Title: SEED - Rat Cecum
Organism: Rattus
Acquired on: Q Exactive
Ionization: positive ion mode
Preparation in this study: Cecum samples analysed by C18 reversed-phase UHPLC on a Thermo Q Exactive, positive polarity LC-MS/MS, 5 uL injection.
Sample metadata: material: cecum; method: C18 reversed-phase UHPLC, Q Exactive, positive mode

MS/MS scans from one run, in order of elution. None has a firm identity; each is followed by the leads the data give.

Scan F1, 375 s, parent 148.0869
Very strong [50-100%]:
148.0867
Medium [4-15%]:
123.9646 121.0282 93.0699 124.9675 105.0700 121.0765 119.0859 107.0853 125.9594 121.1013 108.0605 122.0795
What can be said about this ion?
Tentative composition C8H10N3+.

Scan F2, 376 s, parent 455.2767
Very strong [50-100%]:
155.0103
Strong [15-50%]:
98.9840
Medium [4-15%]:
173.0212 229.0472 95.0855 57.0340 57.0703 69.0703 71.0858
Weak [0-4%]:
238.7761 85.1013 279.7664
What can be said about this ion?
A weak lead: LPG O-15:1, C21H43O8P, [M+H]+.
Assigned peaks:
  57.0340 = C3H5O+
  57.0703 = C4H9+
  69.0703 = C5H9+
  71.0858 = C5H11+
  95.0855 = C7H11+
  98.9840 = H4O4P+
  155.0103 = C3H8O5P+
  173.0212 = C3H10O6P+
  229.0472 = C6H14O7P+

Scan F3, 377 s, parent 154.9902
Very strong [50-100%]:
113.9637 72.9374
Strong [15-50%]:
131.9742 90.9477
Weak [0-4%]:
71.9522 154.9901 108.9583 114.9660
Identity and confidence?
Likely inorganic or metal-containing ion.

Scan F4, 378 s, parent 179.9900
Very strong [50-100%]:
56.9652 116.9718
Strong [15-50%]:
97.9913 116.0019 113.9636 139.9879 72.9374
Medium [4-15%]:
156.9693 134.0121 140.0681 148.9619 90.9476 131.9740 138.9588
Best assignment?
Likely inorganic or metal-containing ion.

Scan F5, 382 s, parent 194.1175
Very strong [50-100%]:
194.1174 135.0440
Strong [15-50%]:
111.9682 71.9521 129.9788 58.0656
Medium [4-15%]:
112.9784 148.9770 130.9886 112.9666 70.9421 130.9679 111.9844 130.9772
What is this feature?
Ion C11H16NO2+, likely [M]+ of C11H16NO2; structure open.

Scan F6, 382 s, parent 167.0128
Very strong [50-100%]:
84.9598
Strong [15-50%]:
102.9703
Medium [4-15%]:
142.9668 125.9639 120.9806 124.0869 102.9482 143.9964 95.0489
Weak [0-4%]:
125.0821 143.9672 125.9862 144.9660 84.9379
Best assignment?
Likely inorganic or metal-containing ion.

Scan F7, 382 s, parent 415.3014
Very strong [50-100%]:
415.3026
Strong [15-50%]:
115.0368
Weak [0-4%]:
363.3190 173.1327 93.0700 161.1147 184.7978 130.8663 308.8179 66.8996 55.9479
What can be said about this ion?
Tentative composition C21H44NaO6+. This scan alone may not settle the call.
Assigned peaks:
  93.0700 = C7H9+
  115.0368 = C3H8NaO3+
  173.1327 = C13H17+
  415.3026 = C21H44NaO6+ (precursor)

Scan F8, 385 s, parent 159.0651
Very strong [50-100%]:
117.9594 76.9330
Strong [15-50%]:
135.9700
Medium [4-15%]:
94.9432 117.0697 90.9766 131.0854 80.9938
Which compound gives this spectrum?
Likely inorganic or metal-containing ion.

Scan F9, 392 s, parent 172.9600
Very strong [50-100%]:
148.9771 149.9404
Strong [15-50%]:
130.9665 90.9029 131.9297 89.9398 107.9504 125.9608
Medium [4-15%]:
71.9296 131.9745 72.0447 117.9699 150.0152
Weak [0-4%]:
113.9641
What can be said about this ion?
Likely inorganic or metal-containing ion.

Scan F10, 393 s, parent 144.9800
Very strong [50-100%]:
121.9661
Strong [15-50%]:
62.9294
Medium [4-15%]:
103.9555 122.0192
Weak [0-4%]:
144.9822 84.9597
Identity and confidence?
Likely inorganic or metal-containing ion.

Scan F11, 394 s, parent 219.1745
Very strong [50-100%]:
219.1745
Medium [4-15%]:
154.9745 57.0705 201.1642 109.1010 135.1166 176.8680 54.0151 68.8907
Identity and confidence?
Tentative composition C15H23O+.
Assigned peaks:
  57.0705 = C4H9+
  109.1010 = C8H13+
  135.1166 = C10H15+ loss of C5H8O
  201.1642 = C15H21+ loss of H2O
  219.1745 = C15H23O+ (precursor)
Structure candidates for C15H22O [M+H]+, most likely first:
  CC1CC2CC1CC2C1CC2CC1C1OC21 0.22
  CC1=CC23OC(CCC2(C)C)C(C)=C3CC1 0.06
  not listed 0.72

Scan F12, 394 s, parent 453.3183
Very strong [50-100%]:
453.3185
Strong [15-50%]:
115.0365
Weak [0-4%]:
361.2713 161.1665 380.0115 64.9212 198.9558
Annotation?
Tentative composition C24H46NaO6+.
Assigned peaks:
  115.0365 = C3H8NaO3+
  361.2713 = C21H38NaO3+ loss of C3H8O3
  453.3185 = C24H46NaO6+ (precursor)
Structure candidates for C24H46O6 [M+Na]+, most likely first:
  Sorbitan stearate, CCCCCCCCCCCCCCCCCC(=O)OCC(O)C1OCC(O)C1O 0.46
  not listed 0.54

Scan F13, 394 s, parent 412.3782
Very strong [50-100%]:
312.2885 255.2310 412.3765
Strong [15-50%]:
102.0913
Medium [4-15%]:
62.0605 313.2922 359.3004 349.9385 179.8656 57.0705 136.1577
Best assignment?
Ion C25H50NO3+, likely [M+H]+ of C25H49NO3; structure open. Class: Fatty Acyls.
Assigned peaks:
  57.0705 = C4H9+
  62.0605 = C2H8NO+
  102.0913 = C5H12NO+
  255.2310 = C16H31O2+
  412.3765 = C25H50NO3+ (precursor)
Structure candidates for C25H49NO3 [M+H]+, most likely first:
  CCCCCCCCCCCCCC(=O)OCCN1C(C)(C)CC(O)CC1(C)C (in silico) 0.18
  not listed 0.82

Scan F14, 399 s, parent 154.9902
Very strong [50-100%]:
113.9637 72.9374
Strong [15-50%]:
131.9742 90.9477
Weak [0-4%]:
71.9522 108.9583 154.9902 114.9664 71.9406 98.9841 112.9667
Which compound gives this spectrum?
Likely inorganic or metal-containing ion.

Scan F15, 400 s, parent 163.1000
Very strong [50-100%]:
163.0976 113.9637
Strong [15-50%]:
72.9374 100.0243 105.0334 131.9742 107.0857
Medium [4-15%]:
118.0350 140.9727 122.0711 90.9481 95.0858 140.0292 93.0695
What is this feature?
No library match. No formula scored well. Small ions: 107.0857 C8H11+, 95.0858 C7H11+, 93.0695 C7H9+.
